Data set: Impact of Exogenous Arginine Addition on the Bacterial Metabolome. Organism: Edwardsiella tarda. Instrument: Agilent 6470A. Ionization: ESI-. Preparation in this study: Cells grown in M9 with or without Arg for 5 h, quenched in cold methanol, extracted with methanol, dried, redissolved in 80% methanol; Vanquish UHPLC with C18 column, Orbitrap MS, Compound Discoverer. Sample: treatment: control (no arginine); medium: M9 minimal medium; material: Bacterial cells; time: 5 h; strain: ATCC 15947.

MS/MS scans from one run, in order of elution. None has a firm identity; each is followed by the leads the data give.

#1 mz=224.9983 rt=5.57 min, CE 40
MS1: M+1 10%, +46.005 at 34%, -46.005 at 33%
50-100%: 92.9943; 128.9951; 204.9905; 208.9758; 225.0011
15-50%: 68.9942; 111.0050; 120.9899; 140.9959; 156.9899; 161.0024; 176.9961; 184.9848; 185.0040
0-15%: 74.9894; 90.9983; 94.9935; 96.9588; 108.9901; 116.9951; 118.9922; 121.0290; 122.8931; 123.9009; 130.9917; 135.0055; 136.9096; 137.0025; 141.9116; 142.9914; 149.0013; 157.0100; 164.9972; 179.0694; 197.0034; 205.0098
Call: Mass differences fit HF to 204.9905, CO to 197.0034.

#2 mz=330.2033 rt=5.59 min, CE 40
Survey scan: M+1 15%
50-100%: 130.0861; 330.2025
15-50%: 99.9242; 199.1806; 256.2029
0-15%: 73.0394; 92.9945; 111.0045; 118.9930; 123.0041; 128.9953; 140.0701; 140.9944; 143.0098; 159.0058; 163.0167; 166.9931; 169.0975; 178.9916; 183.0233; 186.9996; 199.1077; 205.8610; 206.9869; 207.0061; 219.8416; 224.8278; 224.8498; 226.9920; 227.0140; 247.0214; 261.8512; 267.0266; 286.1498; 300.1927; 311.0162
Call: Ion formula probably C15H28N3O5-.
Possible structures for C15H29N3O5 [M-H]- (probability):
0.15 Ser-Leu-Leu, CC(C)CC(NC(=O)C(CC(C)C)NC(=O)C(N)CO)C(=O)O
0.09 Ser-Ile-Ile, CCC(C)C(NC(=O)C(NC(=O)C(N)CO)C(C)CC)C(=O)O
0.09 Ser-Ile-Leu, CCC(C)C(NC(=O)C(N)CO)C(=O)NC(CC(C)C)C(=O)O
0.07 Ser-Leu-Ile, CCC(C)C(NC(=O)C(CC(C)C)NC(=O)C(N)CO)C(=O)O
0.04 Ile-Ser-Ile, CCC(C)C(N)C(=O)NC(CO)C(=O)NC(C(=O)O)C(C)CC
0.56 none of these
Annotated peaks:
73.0394: C2H5N2O-
130.0861: C6H12NO2-
140.0701: C7H10NO2-
140.9944: C4HN2O4-
143.0098: C4H3N2O4-
169.0975: C8H13N2O2-
199.1077: C9H15N2O3-
199.1806: C11H23N2O-
256.2029: C13H26N3O2- loss of C2H2O3
300.1927: C14H26N3O4- loss of CH2O
330.2025: precursor

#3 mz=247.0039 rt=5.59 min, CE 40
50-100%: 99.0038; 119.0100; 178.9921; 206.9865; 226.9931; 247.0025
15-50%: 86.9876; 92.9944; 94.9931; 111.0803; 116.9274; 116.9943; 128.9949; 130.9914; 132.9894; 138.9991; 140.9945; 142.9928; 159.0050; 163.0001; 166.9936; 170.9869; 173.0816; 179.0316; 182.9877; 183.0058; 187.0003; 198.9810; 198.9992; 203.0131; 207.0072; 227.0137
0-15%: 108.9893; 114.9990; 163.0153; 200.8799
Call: Mass differences fit CO2 to 203.0131, CH4S to 198.9992. The spectrum may be mixed.

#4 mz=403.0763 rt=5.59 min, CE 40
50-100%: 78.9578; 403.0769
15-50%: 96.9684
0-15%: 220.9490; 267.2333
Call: Ion formula probably C12H16N6O8P-. The spectrum may be mixed.
Possible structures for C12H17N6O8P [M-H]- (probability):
0.39 glycyl-AMP, NCC(=O)OP(=O)(O)OCC1OC(n2cnc3c(N)ncnc32)C(O)C1O
0.61 none of these
Annotated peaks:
78.9578: O3P-
96.9684: H2O4P-
403.0769: precursor

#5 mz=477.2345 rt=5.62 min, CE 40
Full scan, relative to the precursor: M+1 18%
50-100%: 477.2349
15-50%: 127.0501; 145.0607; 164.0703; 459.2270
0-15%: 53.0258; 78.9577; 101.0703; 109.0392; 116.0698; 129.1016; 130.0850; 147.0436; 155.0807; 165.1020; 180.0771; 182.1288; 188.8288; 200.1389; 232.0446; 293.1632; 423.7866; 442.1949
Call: Likely formula C23H34N4O7 ([M-H]-, ion C23H33N4O7-). A better scan would help confirm this.
Possible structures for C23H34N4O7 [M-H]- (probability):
0.12 Asp-Phe-Val-Val, CC(C)C(NC(=O)C(NC(=O)C(Cc1ccccc1)NC(=O)C(N)CC(=O)O)C(C)C)C(=O)O
0.88 none of these
Annotated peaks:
109.0392: C5H5N2O-
127.0501: C5H7N2O2-
129.1016: C6H13N2O-
145.0607: C5H9N2O3-
147.0436: C9H7O2-
164.0703: C9H10NO2-
165.1020: C9H13N2O-
180.0771: C8H10N3O2-
182.1288: C9H16N3O-
200.1389: C9H18N3O2-
232.0446: C8H10NO7-
293.1632: C19H21N2O-
442.1949: C23H28N3O6- loss of H2O + NH3
477.2349: precursor

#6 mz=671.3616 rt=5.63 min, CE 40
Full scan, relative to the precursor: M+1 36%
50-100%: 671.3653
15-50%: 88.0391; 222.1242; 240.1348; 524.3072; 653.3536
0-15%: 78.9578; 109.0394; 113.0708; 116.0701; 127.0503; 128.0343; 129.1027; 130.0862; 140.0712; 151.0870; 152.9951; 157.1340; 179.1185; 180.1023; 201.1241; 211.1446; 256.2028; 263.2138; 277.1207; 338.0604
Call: Not annotated.

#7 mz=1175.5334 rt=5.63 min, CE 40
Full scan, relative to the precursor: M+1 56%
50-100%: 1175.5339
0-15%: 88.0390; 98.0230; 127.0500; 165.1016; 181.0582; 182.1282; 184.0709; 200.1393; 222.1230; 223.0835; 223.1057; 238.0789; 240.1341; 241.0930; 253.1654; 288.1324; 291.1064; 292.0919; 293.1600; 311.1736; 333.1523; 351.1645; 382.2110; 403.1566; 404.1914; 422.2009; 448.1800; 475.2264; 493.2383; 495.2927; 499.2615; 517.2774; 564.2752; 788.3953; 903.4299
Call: Not annotated.

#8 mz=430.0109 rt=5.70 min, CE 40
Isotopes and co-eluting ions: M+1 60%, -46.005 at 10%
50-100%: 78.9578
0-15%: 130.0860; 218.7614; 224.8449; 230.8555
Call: Reads as inorganic or metal-containing ion.

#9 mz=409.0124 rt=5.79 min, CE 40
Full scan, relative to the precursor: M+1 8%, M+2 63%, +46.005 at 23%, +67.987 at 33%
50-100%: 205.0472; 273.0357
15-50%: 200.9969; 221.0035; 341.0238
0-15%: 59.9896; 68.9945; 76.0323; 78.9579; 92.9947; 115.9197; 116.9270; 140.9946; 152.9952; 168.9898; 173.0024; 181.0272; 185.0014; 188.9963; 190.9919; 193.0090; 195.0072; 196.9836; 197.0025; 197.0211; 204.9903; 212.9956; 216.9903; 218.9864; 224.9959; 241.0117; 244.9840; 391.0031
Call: Formula candidates: C13H8F3N2O10- (89% of fragment height).

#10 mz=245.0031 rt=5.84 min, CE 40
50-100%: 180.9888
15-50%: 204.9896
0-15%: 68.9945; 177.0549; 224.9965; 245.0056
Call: Ion formula probably C8H3F6O2-. This ion alone may not settle the call. Some main peaks are unassigned, so the spectrum may be mixed. The spectrum may be mixed.

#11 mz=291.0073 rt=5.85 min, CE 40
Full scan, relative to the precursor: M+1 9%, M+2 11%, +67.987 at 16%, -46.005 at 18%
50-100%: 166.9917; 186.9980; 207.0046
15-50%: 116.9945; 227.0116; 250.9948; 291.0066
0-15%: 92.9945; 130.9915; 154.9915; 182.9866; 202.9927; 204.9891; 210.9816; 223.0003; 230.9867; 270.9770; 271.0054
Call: Ion formula probably C7H6F6NaO4-. This ion alone may not settle the call.
Annotated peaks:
166.9917: C6F5-
207.0046: C6H4F4NaO2- loss of CH2F2O2
223.0003: C6H4F4NaO3- loss of CH2F2O
227.0116: C6H5F5NaO2- loss of CHFO2
291.0066: precursor

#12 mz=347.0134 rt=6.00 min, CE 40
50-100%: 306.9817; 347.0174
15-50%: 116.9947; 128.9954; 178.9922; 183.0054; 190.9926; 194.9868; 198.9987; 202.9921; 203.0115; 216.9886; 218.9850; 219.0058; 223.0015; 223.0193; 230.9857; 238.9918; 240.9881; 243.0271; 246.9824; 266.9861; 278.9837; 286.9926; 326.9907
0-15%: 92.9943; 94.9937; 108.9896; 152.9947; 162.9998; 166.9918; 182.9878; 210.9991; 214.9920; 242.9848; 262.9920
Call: Reads as metal adduct ion. The spectrum may be mixed.

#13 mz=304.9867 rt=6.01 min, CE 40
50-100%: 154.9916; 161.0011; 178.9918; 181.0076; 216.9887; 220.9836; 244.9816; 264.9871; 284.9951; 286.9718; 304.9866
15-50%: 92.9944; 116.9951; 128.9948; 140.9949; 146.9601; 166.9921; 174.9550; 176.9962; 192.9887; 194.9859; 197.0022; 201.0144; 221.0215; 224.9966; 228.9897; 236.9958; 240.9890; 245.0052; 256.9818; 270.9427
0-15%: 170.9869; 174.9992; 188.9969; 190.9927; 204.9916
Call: Mass differences fit CH4S to 256.9818. The spectrum may be mixed.

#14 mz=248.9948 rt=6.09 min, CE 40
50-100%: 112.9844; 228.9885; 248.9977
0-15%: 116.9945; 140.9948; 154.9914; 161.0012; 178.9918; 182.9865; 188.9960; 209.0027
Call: Ion formula probably C8H2F7O-. The selected precursor is its M+2 isotope peak. The spectrum may be mixed.

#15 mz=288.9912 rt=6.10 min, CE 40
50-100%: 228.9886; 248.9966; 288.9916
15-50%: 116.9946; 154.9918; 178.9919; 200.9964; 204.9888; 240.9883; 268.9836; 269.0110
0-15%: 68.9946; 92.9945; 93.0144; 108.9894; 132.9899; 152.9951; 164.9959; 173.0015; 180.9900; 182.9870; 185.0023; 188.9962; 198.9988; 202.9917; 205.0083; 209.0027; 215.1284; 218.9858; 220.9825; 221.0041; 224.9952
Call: Likely copper adduct ion: CuC12H11O3Na-. The spectrum may be mixed.

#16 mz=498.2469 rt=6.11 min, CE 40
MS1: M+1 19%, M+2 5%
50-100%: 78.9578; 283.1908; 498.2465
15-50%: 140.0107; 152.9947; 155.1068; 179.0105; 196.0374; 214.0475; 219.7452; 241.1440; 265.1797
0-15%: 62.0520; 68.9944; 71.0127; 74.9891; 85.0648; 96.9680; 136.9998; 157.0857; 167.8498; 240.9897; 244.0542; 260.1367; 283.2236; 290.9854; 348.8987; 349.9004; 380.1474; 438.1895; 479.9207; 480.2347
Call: Formula candidates: C21H41NO10P- (83% of fragment height). If right, neutral C21H42NO10P, [M-H]-. Under C21H41NO10P-: peaks explained: 480.2347 C21H39NO9P-, 438.1895 C18H33NO9P-, 380.1474 C15H27NO8P-, 283.1908 C16H27O4-, 265.1797 C16H25O3-, 241.1440 C13H21O4-, 240.9897 C9H6O6P-, 214.0475 C5H13NO6P-, 196.0374 C5H11NO5P-, 179.0105 C5H8O5P-, 157.0857 C8H13O3-, 155.1068 C9H15O2-, 152.9947 C3H6O5P-, 140.0107 C2H7NO4P-, 136.9998 C3H6O4P-, 96.9680 H2O4P-, 85.0648 C5H9O-, 78.9578 O3P-, 71.0127 C3H3O2-.
